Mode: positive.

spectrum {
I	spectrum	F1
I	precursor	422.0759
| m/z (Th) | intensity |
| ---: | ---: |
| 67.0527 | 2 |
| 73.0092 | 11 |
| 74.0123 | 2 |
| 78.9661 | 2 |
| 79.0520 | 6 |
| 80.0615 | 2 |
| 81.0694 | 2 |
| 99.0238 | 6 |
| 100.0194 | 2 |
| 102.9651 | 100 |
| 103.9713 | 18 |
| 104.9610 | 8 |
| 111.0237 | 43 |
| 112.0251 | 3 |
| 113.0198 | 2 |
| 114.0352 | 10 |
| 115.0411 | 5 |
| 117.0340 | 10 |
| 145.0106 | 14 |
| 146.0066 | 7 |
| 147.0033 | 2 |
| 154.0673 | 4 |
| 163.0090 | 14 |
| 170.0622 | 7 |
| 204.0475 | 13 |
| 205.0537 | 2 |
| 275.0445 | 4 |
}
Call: Formula candidates: C19H15F3N3O3S+ 0.10. Observed at 5.7 min.

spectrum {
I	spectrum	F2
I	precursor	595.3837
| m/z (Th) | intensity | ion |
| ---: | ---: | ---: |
| 115.0731 | 4 |  |
| 127.0362 | 2 |  |
| 145.0468 | 2 |  |
| 147.1143 | 4 |  |
| 167.1043 | 3 |  |
| 173.1301 | 2 |  |
| 253.1925 | 29 |  |
| 254.1973 | 6 |  |
| 271.2034 | 100 | C19H27O+ |
| 272.2067 | 23 |  |
| 283.2387 | 4 |  |
| 289.2148 | 17 | C19H29O2+ |
| 290.2165 | 5 |  |
| 321.0057 | 3 |  |
| 433.3300 | 21 | C27H45O4+ (loss of C6H10O5) |
| 434.3341 | 6 |  |
| 595.3845 | 6 | precursor |
}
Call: Ion C33H55O9+, likely [M+H]+ of C33H54O9; structure open. Likely class: Steroids and steroid derivatives. A better scan would help confirm this. Observed at 4.4 min.

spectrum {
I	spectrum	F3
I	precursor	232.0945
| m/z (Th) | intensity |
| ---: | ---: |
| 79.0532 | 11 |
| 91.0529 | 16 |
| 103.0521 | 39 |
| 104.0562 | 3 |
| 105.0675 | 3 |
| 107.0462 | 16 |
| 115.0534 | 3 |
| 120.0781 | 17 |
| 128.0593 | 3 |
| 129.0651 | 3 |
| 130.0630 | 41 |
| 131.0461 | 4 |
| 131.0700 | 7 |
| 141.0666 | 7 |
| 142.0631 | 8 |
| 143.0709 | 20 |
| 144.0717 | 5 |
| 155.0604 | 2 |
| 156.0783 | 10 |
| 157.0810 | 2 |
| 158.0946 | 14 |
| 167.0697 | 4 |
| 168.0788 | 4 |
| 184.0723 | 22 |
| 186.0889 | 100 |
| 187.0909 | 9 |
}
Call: Precursor loses CH2O2 to 186.0889, C2H2O3 to 158.0946, C5H7NO3 to 103.0521. Low-mass fragments fit 143.0709 C7H11O3+, 79.0532 C6H7+. Observed at 3.7 min.

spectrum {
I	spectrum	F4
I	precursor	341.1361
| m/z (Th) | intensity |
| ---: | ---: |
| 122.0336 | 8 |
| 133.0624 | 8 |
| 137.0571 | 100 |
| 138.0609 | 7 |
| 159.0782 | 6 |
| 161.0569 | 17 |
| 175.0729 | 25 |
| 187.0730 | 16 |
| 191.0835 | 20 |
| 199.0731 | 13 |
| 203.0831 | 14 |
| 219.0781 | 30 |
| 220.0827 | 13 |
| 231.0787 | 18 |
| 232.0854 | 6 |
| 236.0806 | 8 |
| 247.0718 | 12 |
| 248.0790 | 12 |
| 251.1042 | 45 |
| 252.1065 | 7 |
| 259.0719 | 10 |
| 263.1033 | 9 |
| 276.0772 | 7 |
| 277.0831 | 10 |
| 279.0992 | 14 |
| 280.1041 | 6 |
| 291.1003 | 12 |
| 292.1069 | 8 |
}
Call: Ion formula C20H21O5+; adduct and structure open. A better scan would help confirm this. Much of the strong signal is not assigned to this ion. Observed at 4.4 min.

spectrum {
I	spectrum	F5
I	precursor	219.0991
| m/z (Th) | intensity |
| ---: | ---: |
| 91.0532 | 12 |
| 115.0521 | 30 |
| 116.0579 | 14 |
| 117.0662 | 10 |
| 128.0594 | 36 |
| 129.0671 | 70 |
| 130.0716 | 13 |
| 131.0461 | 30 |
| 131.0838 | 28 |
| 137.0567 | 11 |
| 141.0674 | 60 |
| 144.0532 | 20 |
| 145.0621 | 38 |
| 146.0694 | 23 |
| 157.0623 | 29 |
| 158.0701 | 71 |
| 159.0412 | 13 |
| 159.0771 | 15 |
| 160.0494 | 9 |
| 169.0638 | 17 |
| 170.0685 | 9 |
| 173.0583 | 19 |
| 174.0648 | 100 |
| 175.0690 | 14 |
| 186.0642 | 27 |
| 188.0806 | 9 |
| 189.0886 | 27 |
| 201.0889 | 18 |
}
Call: Tentative composition C13H15O3+. Another ion of the same compound would help confirm this. Much of the strong signal is not assigned to this ion. Observed at 4.3 min.

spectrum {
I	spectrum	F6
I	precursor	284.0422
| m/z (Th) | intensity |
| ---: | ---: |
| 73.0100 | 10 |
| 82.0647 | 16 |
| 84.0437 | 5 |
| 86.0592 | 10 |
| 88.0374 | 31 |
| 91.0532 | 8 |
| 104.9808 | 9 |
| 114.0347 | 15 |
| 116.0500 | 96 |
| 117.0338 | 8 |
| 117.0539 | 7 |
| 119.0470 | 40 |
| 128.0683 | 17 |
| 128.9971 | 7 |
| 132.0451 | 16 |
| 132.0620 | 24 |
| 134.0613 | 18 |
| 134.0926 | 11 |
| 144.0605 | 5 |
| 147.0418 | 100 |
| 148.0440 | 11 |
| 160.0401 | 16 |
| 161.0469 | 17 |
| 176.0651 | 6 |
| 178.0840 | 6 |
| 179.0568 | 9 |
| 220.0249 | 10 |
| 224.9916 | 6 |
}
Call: Low-mass fragments fit 116.0500 C8H6N+, 91.0532 C7H7+, 86.0592 C4H8NO+, 82.0647 C5H8N+. Observed at 3.7 min.

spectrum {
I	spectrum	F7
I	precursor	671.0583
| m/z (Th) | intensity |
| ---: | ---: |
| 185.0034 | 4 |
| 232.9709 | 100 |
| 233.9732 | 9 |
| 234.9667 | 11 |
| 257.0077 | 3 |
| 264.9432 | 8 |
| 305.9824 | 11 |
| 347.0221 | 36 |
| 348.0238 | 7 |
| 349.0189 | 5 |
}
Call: Reads as inorganic or metal-containing ion. Observed at 4.9 min.

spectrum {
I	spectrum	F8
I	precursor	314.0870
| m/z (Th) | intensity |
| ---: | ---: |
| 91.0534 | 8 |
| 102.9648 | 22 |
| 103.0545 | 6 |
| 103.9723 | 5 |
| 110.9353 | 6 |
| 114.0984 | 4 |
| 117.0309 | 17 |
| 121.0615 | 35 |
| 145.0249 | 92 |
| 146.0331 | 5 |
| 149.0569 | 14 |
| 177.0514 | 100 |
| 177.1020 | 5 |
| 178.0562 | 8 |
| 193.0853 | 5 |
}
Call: Low-mass fragments fit 103.0545 C8H7+, 91.0534 C7H7+. Observed at 4.2 min.

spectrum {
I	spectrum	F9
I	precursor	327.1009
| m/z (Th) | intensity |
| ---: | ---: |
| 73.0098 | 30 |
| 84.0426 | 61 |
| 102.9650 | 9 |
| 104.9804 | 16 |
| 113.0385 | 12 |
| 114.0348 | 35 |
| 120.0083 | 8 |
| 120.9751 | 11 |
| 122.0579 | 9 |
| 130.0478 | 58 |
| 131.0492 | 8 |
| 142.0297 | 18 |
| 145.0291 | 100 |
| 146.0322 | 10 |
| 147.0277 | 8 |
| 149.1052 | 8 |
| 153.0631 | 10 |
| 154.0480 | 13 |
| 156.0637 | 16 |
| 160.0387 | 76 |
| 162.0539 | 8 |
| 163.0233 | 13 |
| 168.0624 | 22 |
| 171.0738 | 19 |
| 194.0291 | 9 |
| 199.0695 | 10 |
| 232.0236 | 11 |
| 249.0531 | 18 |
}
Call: Low-mass fragments fit 113.0385 C9H5+. Observed at 4.0 min.

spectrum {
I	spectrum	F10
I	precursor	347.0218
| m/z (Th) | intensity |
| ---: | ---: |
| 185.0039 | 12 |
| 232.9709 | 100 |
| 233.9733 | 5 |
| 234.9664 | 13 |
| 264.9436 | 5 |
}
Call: Reads as inorganic or metal-containing ion. Observed at 4.9 min.

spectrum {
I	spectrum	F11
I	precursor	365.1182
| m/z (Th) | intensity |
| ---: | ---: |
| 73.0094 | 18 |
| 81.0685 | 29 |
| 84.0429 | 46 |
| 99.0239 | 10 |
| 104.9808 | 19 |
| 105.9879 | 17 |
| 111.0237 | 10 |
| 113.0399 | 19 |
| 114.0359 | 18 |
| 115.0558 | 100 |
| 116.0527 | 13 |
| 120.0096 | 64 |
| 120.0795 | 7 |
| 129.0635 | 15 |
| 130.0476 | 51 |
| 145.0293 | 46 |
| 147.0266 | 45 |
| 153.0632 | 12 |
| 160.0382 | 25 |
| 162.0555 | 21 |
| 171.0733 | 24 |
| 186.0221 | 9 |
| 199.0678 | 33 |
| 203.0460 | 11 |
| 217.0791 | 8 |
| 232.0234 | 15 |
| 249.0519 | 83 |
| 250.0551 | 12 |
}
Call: Tentative composition C16H22NaO8+. A better scan would help confirm this. Observed at 3.8 min.

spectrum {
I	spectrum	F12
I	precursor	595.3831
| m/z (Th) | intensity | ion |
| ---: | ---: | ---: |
| 115.0734 | 4 |  |
| 147.1142 | 4 |  |
| 167.1046 | 3 |  |
| 173.1303 | 3 |  |
| 253.1926 | 26 |  |
| 254.1976 | 5 |  |
| 269.1891 | 2 |  |
| 271.2035 | 100 | C19H27O+ |
| 272.2067 | 23 |  |
| 283.2405 | 4 | C21H31+ |
| 289.2139 | 21 | C19H29O2+ |
| 290.2175 | 5 |  |
| 397.3089 | 2 |  |
| 433.3295 | 27 | C27H45O4+ (loss of C6H10O5) |
| 434.3318 | 8 |  |
| 595.3838 | 7 | precursor |
}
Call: Ion C33H55O9+, likely [M+H]+ of C33H54O9; structure open. Likely class: Steroids and steroid derivatives. Observed at 5.0 min.

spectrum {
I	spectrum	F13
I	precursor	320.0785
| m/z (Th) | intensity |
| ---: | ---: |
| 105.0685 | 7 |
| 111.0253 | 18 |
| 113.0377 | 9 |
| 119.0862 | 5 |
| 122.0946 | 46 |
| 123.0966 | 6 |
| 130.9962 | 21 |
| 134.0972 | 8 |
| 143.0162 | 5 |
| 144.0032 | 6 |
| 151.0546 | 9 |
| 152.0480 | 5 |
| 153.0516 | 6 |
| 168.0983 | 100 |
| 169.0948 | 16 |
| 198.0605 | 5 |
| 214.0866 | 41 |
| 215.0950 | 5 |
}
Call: Low-mass fragments fit 119.0862 C9H11+, 113.0377 C9H5+. Observed at 4.8 min.

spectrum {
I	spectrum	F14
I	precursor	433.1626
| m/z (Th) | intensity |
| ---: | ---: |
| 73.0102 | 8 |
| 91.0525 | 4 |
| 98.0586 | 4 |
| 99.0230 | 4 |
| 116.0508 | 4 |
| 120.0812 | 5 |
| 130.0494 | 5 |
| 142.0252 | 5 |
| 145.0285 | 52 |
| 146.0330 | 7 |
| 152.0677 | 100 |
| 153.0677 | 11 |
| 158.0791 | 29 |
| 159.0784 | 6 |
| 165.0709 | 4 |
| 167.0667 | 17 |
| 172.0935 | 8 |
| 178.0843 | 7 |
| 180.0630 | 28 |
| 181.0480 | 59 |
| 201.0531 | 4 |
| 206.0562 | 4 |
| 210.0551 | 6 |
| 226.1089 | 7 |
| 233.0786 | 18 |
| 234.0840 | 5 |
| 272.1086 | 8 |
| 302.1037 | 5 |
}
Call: Low-mass fragments fit 120.0812 C8H10N+. Observed at 4.3 min.

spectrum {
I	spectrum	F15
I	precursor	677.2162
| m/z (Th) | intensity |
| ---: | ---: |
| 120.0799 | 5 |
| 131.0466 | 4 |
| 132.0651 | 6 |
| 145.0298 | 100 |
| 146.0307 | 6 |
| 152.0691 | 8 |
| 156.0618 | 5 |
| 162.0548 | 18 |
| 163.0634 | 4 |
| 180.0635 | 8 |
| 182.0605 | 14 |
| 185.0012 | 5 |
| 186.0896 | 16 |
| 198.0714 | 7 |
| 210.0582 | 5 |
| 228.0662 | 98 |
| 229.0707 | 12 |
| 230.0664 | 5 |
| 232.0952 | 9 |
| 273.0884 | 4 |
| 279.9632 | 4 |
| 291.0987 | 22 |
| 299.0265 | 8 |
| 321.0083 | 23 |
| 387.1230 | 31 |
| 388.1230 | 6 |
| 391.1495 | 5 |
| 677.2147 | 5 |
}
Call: Low-mass fragments fit 132.0651 C5H10NO3+, 120.0799 C8H10N+. Observed at 4.4 min.

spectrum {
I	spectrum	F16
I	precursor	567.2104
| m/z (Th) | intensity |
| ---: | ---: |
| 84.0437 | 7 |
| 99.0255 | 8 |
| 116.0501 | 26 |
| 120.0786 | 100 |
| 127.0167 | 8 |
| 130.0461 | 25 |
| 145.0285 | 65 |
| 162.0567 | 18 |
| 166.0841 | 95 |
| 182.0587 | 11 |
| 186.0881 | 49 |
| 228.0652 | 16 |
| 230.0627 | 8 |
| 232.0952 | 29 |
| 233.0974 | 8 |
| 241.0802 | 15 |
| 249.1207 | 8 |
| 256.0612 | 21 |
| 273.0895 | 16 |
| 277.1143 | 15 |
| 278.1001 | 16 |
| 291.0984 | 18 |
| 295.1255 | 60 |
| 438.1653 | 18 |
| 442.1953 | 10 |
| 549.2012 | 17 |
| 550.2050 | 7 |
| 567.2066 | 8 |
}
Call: Precursor loses H2O to 549.2012. Low-mass fragments fit 116.0501 C8H6N+, 84.0437 C4H6NO+. Observed at 4.0 min.

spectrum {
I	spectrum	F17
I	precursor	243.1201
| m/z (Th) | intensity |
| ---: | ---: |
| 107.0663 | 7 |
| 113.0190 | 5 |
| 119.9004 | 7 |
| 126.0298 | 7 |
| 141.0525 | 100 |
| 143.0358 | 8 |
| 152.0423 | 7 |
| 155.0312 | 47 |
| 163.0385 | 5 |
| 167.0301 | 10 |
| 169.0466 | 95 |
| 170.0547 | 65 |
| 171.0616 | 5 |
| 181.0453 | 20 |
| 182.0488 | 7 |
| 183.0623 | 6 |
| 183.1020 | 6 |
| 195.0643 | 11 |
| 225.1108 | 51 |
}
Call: Precursor loses H2O to 225.1108. Low-mass fragments fit 170.0547 C6H8N3O3+. Observed at 4.1 min.

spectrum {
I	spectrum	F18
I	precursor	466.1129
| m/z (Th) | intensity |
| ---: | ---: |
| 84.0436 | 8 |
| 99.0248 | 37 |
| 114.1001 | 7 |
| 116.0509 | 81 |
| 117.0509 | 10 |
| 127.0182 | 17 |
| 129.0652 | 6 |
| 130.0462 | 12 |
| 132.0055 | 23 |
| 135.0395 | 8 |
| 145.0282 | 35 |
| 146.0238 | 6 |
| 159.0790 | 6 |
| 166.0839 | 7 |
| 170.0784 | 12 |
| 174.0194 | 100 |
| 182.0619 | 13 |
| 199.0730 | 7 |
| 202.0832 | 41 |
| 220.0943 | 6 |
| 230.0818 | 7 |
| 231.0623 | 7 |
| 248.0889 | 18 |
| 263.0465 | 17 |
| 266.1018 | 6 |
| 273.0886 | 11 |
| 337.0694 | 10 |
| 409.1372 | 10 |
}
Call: Low-mass fragments fit 129.0652 C5H9N2O2+, 84.0436 C4H6NO+. Observed at 4.3 min.

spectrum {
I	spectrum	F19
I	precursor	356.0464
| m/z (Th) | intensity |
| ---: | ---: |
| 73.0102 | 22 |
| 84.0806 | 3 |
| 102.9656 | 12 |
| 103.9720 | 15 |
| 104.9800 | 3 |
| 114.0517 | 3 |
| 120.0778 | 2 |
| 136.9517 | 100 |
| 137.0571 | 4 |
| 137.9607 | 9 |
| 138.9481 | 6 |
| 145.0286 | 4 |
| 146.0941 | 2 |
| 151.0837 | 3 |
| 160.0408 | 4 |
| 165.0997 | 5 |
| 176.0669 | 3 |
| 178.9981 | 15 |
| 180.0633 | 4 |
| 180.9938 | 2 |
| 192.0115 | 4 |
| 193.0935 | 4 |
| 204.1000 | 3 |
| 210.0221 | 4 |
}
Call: Unknown. Observed at 4.2 min.

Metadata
Source given for the study: food metagenome
MS platform: maXis
Sample metadata: material: food; extract: ethanol-water; method: C18 reverse phase, positive ESI, maXis Impact HD
Project: GFOP - Food - Plate1-26;28
